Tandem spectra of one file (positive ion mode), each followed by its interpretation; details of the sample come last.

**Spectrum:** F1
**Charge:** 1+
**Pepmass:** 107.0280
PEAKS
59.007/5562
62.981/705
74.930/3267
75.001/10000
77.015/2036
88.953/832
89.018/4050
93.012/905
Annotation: Precursor loses H2O to 89.018, CH4O to 75.001. tR 354 s.

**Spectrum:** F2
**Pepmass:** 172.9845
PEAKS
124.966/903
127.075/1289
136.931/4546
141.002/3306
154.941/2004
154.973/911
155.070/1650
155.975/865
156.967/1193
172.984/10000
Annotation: Likely inorganic or metal-containing ion. This scan alone may not settle the call. Confidence 0.78. tR 355 s.

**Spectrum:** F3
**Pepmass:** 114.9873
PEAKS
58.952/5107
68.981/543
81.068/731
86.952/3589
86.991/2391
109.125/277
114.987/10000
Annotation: Likely inorganic or metal-containing ion. Confidence 0.80. tR 355 s.

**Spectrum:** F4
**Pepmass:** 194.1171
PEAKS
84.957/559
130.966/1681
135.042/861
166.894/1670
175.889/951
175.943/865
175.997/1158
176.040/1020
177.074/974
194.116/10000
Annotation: Ion formula probably C11H16NO2+. This scan alone may not settle the call. tR 356 s.

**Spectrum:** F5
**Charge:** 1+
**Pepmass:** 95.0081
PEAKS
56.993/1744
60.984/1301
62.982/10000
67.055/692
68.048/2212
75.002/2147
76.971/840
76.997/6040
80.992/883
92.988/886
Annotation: Precursor loses H2O to 76.997, HF to 75.002, CH4O to 62.982. tR 356 s.

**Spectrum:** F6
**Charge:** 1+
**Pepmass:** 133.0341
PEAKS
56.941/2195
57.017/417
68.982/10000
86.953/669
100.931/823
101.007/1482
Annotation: Reads as magnesium adduct ion (MgC3H9O4+). Confidence 0.74. tR 358 s.

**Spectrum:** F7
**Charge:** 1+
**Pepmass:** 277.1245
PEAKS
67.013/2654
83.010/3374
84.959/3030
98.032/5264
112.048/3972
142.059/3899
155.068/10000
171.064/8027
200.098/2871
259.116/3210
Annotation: Formula candidates: C10H22NaO7+ (score 0.09, explains 67%). tR 359 s.

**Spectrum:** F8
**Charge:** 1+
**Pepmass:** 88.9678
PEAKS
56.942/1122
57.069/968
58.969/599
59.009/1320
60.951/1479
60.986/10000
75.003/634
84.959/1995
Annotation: Likely inorganic or metal-containing ion. Confidence 0.80. tR 360 s.

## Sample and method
Organism or sample type: Mus musculus
Acquired on: 6545 Q-TOF LC/MS
Preparation in this study: BALF extracted with chloroform-methanol-water (1:3:1); Agilent 6545 Q-TOF, Poroshell 120 SB-C18 reversed-phase column, positive ESI mode, MS1 threshold 1E4, MS2 1E3.
Health: ARDS
Material: bronchoalveolar lavage fluid
Latitude and longitude as deposited: 40.00 N, 83.02 W
Extract: chloroform-methanol-water (1:3:1)
Treatment: ARDS, LPS
Data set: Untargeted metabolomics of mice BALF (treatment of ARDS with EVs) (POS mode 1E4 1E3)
Keywords: BALF, Mouse, ARDS, lung inflammation, Extracellular vesicles
